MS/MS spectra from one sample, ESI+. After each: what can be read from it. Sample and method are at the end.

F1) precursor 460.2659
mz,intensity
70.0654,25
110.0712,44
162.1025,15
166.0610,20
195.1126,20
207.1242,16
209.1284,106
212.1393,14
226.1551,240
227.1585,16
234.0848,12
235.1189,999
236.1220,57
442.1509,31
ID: Candidate ion formulas, none certain: C22H42N3O3S2+ (score 0.10, explains 95%). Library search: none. RT = 22 s

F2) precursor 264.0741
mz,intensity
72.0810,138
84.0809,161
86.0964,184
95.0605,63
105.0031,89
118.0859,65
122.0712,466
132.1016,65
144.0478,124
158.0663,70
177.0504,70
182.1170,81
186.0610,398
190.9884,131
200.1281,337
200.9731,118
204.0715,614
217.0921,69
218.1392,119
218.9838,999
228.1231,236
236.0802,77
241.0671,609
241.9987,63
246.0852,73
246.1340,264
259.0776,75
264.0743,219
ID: Low-mass fragments fit 122.0712 C6H8N3+, 118.0859 C5H12NO2+, 95.0605 C5H7N2+, 86.0964 C5H12N+, 84.0809 C5H10N+, 72.0810 C4H10N+. Formula: undetermined. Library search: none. RT = 18 s

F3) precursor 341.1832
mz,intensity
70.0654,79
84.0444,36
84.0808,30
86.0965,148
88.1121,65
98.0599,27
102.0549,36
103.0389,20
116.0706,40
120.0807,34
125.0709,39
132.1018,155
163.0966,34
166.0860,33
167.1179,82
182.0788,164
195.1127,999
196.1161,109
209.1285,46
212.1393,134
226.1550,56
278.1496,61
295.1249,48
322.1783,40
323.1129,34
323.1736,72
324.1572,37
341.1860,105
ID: Low-mass fragments fit 167.1179 C9H15N2O+, 132.1018 C6H14NO2+, 88.1121 C5H14N+, 86.0965 C5H12N+, 70.0654 C4H8N+. Candidate ion formulas, none certain: C15H25N4O5+ (score 0.38, explains 79%). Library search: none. RT = 28 s

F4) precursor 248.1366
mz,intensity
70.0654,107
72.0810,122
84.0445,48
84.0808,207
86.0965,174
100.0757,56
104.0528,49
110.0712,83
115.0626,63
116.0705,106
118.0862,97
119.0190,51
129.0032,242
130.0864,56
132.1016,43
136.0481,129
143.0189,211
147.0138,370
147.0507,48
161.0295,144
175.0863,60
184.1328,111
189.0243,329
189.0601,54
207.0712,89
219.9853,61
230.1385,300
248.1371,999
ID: The ion is C11H19N3NaO2+. Another ion of the same compound would help confirm this. RT = 19 s

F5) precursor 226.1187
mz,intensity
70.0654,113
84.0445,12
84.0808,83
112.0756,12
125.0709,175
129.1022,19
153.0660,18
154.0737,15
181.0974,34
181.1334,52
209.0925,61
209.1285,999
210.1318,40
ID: The ion is C10H16N3O3+. This scan alone may not settle the call. Much of the strong signal is not assigned to this ion. RT = 24 s

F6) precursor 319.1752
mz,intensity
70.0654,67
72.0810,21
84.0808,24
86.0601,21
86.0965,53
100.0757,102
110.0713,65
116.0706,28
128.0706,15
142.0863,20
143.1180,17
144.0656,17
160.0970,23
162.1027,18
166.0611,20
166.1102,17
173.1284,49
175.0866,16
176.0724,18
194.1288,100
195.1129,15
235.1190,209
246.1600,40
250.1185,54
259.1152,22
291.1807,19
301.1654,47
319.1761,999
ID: Mass differences fit H2O to 301.1654. Candidate ion formulas, none certain: C16H23N4O3+ (score 0.55, explains 93%). Top candidate: [M+H]+ of C16H22N4O3. Assuming C16H23N4O3+: fragments: 301.1654 C16H21N4O2+, 291.1807 C15H23N4O2+, 250.1185 C12H16N3O3+, 246.1600 C14H20N3O+, 235.1190 C11H15N4O2+, 195.1129 C10H15N2O2+, 194.1288 C10H16N3O+, 175.0866 C10H11N2O+, 173.1284 C8H17N2O2+, 166.0611 C7H8N3O2+, 162.1027 C9H12N3+, 160.0970 C7H14NO3+, 144.0656 C6H10NO3+, 143.1180 C7H15N2O+, 142.0863 C7H12NO2+, 128.0706 C6H10NO2+, 116.0706 C5H10NO2+, 110.0713 C5H8N3+, 100.0757 C5H10NO+, 86.0965 C5H12N+, 86.0601 C4H8NO+, 84.0808 C5H10N+, 72.0810 C4H10N+, 70.0654 C4H8N+. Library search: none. RT = 32 s

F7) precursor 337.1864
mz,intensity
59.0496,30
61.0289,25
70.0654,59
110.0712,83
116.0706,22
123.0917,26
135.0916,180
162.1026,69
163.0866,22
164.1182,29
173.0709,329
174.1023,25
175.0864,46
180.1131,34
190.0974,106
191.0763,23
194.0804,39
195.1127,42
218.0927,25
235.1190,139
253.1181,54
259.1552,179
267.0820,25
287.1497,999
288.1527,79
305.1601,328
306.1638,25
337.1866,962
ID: Mass differences fit CH4O to 305.1601. Low-mass fragments fit 162.1026 C9H12N3+, 135.0916 C8H11N2+, 110.0712 C5H8N3+, 70.0654 C4H8N+. Candidate ion formulas, none certain: C16H25N4O4+ (score 0.28, explains 93%). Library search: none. RT = 26 s

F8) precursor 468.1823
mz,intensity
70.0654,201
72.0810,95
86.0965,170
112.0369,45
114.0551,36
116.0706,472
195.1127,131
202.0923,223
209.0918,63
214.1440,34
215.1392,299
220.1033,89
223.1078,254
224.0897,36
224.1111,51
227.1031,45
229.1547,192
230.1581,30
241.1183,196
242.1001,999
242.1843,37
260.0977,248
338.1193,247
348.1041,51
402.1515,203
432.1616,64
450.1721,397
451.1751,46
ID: Mass differences fit H2O to 450.1721. Low-mass fragments fit 116.0706 C5H10NO2+, 86.0965 C5H12N+, 72.0810 C4H10N+, 70.0654 C4H8N+. Formula: undetermined. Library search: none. RT = 34 s

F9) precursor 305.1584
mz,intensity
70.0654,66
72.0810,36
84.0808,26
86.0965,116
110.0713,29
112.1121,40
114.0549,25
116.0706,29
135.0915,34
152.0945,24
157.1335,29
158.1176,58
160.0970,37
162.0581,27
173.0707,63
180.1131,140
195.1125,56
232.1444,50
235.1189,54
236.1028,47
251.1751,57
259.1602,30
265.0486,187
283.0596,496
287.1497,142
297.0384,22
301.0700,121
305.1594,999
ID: Low-mass fragments fit 160.0970 C7H14NO3+, 158.1176 C8H16NO2+, 157.1335 C8H17N2O+, 135.0915 C8H11N2+, 116.0706 C5H10NO2+, 114.0549 C5H8NO2+, 112.1121 C7H14N+, 110.0713 C5H8N3+, 86.0965 C5H12N+, 84.0808 C5H10N+, 72.0810 C4H10N+, 70.0654 C4H8N+. Formula: undetermined. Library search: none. RT = 29 s

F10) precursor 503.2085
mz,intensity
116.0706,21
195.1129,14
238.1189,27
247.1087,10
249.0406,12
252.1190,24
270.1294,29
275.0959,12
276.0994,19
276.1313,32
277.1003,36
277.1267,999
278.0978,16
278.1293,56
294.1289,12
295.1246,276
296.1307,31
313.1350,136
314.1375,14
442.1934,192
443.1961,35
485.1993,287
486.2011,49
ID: Mass differences fit H2O to 485.1993. Candidate ion formulas, none certain: C28H28FN4O4+ (score 0.12, explains 96%). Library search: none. RT = 31 s

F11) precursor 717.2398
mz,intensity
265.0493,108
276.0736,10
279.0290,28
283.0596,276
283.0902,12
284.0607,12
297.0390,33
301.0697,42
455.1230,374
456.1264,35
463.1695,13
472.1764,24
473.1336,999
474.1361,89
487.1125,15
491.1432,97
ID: Candidate ion formulas, none certain: C36H37N4O12+ (score 0.09, explains 100%). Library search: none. RT = 33 s

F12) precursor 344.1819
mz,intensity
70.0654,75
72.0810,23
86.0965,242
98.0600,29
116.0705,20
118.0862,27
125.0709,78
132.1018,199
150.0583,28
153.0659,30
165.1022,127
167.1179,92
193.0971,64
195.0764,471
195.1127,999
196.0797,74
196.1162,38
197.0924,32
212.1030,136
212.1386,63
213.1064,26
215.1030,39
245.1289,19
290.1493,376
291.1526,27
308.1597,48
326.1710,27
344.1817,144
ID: Tentative composition C15H26N3O6+. RT = 22 s.
Annotated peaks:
m/z 70.0654 C4H8N+
m/z 86.0965 C5H12N+
m/z 125.0709 C6H9N2O+
m/z 132.1018 C6H14NO2+
m/z 165.1022 C9H13N2O+
m/z 167.1179 C9H15N2O+
m/z 193.0971 C10H13N2O2+
m/z 195.0764 C9H11N2O3+
m/z 195.1127 C10H15N2O2+
m/z 212.1030 C9H14N3O3+
m/z 212.1386 C10H18N3O2+
m/z 290.1493 C15H20N3O3+
m/z 308.1597 C15H22N3O4+
m/z 344.1817 C15H26N3O6+ precursor

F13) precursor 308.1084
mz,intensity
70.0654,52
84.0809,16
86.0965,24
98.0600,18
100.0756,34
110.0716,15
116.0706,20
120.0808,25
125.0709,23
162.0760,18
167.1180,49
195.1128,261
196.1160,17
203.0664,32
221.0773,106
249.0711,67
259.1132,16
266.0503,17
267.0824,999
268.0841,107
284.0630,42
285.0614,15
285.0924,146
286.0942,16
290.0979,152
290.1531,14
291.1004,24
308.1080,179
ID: Mass differences fit H2O to 290.0979. Low-mass fragments fit 70.0654 C4H8N+. Formula: undetermined. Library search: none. RT = 26 s

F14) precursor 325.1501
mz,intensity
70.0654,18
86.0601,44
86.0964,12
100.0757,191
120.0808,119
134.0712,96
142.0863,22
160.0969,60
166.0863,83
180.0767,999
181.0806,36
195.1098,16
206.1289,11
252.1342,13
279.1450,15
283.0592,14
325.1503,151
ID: Candidate ion formulas, none certain: C14H21N4O5+ (score 0.87, explains 92%). Top candidate: [M+H]+ of C14H20N4O5. Assuming C14H21N4O5+: main product ions: 180.0767 C8H10N3O2+, 166.0863 C9H12NO2+, 160.0969 C7H14NO3+, 134.0712 C7H8N3+, 120.0808 C8H10N+, 100.0757 C5H10NO+, 86.0601 C4H8NO+. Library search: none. RT = 33 s

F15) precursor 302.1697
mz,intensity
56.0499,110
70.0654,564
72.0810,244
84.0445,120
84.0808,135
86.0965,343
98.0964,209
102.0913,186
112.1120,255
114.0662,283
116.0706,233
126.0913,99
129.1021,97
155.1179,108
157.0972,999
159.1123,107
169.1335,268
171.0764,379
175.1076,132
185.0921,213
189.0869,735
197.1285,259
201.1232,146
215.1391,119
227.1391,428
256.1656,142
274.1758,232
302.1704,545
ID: Ion C13H24N3O5+, likely [M+H]+ of C13H23N3O5; structure open. RT = 30 s.
Annotated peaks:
m/z 56.0499 C3H6N+
m/z 70.0654 C4H8N+
m/z 72.0810 C4H10N+
m/z 84.0445 C4H6NO+
m/z 84.0808 C5H10N+
m/z 86.0965 C5H12N+
m/z 98.0964 C6H12N+
m/z 102.0913 C5H12NO+
m/z 112.1120 C7H14N+
m/z 114.0662 C4H8N3O+
m/z 116.0706 C5H10NO2+
m/z 126.0913 C7H12NO+
m/z 129.1021 C6H13N2O+
m/z 155.1179 C8H15N2O+
m/z 157.0972 C7H13N2O2+
m/z 159.1123 C7H15N2O2+
m/z 169.1335 C9H17N2O+
m/z 171.0764 C7H11N2O3+
m/z 175.1076 C7H15N2O3+
m/z 185.0921 C8H13N2O3+
m/z 189.0869 C7H13N2O4+
m/z 197.1285 C10H17N2O2+
m/z 201.1232 C9H17N2O3+
m/z 215.1391 C10H19N2O3+
m/z 227.1391 C11H19N2O3+
m/z 256.1656 C12H22N3O3+
m/z 274.1758 C12H24N3O4+
m/z 302.1704 C13H24N3O5+ precursor

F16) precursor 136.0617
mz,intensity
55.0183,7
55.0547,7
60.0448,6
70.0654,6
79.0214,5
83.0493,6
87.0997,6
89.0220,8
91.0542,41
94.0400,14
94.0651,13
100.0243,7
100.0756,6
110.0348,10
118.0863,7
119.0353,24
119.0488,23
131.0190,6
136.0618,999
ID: The ion is C5H6N5+. RT = 19 s

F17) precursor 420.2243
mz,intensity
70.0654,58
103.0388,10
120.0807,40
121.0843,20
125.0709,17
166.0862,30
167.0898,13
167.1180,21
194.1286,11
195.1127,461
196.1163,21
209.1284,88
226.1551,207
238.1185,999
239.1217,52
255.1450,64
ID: Ion C20H30N5O5+, likely [M+H]+ of C20H29N5O5; structure open. Likely class: Carboxylic acids and derivatives. RT = 27 s.
Annotated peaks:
m/z 70.0654 C4H8N+
m/z 120.0807 C8H10N+
m/z 195.1127 C10H15N2O2+
m/z 209.1284 C11H17N2O2+
m/z 226.1551 C11H20N3O2+
m/z 238.1185 C11H16N3O3+
m/z 255.1450 C11H19N4O3+
Possible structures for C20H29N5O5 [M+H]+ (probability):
NC(=O)NCCCC(NC(=O)C1CCCN1)C(=O)NC(Cc1ccccc1)C(=O)O (in silico): 0.12
not listed: 0.88

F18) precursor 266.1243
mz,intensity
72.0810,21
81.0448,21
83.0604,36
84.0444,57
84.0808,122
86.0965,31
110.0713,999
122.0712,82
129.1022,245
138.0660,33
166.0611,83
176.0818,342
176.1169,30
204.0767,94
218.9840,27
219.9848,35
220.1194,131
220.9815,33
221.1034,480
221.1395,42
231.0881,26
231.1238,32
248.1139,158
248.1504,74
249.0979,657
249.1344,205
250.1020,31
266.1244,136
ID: Ion C11H16N5O3+, likely [M+H]+ of C11H15N5O3; structure open. RT = 20 s.
Annotated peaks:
m/z 84.0444 C4H6NO+
m/z 84.0808 C5H10N+
m/z 110.0713 C5H8N3+
m/z 122.0712 C6H8N3+
m/z 129.1022 C6H13N2O+
m/z 166.0611 C7H8N3O2+
m/z 176.0818 C9H10N3O+
m/z 204.0767 C10H10N3O2+
m/z 220.1194 C10H14N5O+
m/z 221.1034 C10H13N4O2+
m/z 248.1139 C11H14N5O2+
m/z 249.0979 C11H13N4O3+
m/z 266.1244 C11H16N5O3+ precursor
Possible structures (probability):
NC(=O)CCC1NC(=O)C(Cc2cnc[nH]2)NC1=O as [M+H]+ (in silico): 0.19
glutaminylhistidine, NC(=O)CCC(N)C(=O)NC(Cc1cnc[nH]1)C(=O)O as [M+H-H2O]+: 0.04
not listed: 0.77

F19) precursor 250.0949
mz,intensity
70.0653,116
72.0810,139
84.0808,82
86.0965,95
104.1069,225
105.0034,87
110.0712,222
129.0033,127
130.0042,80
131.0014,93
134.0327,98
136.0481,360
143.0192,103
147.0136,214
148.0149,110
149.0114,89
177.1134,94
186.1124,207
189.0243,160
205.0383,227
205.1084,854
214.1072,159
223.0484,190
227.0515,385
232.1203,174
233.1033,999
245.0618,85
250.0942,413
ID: Mass differences fit C2H7N to 205.0383. Low-mass fragments fit 110.0712 C5H8N3+, 104.1069 C5H14NO+, 86.0965 C5H12N+, 84.0808 C5H10N+, 72.0810 C4H10N+, 70.0653 C4H8N+. Formula: undetermined. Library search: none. RT = 18 s

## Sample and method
Species: Homo sapiens
Instrument: Q Exactive
Study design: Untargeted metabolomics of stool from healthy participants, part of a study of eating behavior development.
Clinical group: healthy
Method: C18 RP-UHPLC, Q Exactive, positive mode
Extract: ethanol-water (9:1)
Material: stool
Title: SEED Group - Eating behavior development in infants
Tags: Metabolomics
